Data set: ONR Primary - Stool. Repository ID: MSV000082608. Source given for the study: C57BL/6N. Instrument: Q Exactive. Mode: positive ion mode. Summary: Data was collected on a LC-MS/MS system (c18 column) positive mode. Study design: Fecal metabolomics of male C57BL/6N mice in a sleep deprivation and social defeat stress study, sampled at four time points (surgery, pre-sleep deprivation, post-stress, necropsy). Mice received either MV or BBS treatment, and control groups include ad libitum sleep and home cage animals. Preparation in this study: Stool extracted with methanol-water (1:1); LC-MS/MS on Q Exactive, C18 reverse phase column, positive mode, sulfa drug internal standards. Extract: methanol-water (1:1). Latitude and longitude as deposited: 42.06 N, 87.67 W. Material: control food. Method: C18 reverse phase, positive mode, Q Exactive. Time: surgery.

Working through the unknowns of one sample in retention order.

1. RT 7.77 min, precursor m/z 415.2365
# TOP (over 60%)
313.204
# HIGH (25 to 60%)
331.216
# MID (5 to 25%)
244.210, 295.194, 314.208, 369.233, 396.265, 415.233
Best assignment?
Ranked ion formulas (unconfirmed): C27H31N2O2+, score 0.25. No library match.

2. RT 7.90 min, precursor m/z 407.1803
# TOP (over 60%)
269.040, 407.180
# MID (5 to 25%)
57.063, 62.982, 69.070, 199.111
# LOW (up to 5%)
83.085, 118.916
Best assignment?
Low-mass fragments fit 83.085 C6H11+, 69.070 C5H9+. No confident formula. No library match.

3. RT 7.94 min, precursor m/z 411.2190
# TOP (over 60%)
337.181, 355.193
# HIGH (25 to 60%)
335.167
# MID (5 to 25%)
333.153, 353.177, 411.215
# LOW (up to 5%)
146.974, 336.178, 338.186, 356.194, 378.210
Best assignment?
Ranked ion formulas (unconfirmed): C23H28FN4O2+, score 0.26. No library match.

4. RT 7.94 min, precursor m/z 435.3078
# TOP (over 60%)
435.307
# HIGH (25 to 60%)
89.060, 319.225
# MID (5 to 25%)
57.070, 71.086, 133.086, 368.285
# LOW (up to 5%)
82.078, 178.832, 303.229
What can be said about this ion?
Main product ions: 319.225 C18H32NaO3+, 71.086 C5H11+, 57.070 C4H9+. Tentative composition C24H44NaO5+. Confidence 0.68.

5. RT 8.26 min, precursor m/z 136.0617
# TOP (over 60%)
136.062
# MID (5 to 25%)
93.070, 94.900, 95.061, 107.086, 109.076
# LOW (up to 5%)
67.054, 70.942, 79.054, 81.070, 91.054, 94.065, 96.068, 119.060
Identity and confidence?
Tentative composition C5H6N5+. This spectrum alone may not be enough to confirm it.

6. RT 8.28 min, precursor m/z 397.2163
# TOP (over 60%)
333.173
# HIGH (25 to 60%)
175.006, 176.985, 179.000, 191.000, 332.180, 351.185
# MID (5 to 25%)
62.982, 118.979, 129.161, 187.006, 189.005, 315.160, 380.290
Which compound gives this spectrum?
No confident formula. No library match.

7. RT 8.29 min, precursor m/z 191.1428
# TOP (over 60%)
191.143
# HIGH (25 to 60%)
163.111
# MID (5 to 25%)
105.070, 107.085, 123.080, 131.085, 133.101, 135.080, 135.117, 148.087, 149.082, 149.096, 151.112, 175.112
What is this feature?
Losses from the precursor: C2H4 to 163.111, C3H6 to 149.096, C4H8 to 135.080, C5H8 to 123.080. Low-mass fragments fit 149.096 C10H13O+, 135.117 C10H15+, 133.101 C10H13+. No confident formula. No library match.

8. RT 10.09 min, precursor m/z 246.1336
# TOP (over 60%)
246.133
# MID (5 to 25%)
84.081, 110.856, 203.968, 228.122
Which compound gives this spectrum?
Losses from the precursor: H2O to 228.122, C6H10O5 to 84.081. Main product ions: 228.122 C11H18NO4+, 84.081 C5H10N+. Ion C11H20NO5+, likely [M+H]+ of C11H19NO5; structure open. Confidence 0.80.

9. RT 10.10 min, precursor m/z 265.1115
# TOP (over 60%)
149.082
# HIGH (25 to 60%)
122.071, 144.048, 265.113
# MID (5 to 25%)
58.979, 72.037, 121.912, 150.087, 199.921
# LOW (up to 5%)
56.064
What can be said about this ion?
Main product ions: 149.082 C7H9N4+, 144.048 C6H10NOS+, 122.071 C6H8N3+. [M]+ of C12H17N4OS, probably Thiamine, Cc1ncc(C[n+]2csc(CCO)c2C)c(N)n1. Confidence 0.78.
Chance of each structure: Thiamine, Cc1ncc(C[n+]2csc(CCO)c2C)c(N)n1 as [M]+: 78%; Cc1nc(N)cc(C[n+]2csc(CCO)c2C)n1 as [M]+: 7%; CC1=C(CCO)SC2Nc3nc(C)ncc3CN12 as [M+H]+: 4%; none of these: 11%

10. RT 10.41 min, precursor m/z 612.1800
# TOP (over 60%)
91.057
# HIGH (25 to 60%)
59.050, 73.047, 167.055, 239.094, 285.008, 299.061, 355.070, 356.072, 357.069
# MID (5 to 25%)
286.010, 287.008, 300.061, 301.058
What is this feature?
Low-mass fragments fit 59.050 C3H7O+. No confident formula. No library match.

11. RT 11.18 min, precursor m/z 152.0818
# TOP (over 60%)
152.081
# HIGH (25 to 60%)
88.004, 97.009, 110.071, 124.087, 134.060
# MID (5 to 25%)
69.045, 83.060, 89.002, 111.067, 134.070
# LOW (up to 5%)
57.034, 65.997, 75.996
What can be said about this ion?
Losses from the precursor: CO to 124.087, C2H2O to 110.071. Main product ions: 124.087 C6H10N3+, 110.071 C5H8N3+, 83.060 C4H7N2+. The ion is C7H10N3O+.

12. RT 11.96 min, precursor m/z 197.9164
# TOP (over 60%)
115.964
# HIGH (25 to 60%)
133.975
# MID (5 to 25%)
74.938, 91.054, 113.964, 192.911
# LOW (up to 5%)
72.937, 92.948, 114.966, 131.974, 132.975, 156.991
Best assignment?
Reads as inorganic or metal-containing ion. Confidence 0.80.

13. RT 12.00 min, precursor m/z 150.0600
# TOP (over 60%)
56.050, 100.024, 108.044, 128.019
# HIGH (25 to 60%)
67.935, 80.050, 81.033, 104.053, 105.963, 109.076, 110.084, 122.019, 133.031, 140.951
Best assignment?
Low-mass fragments fit 56.050 C3H6N+. No confident formula. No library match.

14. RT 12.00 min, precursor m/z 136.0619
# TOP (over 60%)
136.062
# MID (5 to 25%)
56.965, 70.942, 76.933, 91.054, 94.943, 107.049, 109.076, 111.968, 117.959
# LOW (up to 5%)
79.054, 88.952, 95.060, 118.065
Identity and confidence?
Reads as inorganic or metal-containing ion. This scan alone may not settle the call. Confidence 0.78.

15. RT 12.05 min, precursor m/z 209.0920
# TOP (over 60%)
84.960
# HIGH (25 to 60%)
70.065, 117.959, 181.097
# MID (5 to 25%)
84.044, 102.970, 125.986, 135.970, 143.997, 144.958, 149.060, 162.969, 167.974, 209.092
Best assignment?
Losses from the precursor: CO to 181.097. Tentative composition C10H13N2O3+. This scan alone may not settle the call. Some main peaks are unassigned, so the spectrum may be mixed.

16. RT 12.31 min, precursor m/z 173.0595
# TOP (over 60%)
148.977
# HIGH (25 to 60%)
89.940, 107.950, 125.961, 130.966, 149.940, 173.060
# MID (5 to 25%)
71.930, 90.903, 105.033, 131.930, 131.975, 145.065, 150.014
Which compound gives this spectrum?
Main product ions: 145.065 C10H9O+, 105.033 C7H5O+. Tentative composition C11H9O2+. Some main peaks are unassigned, so the spectrum may be mixed.
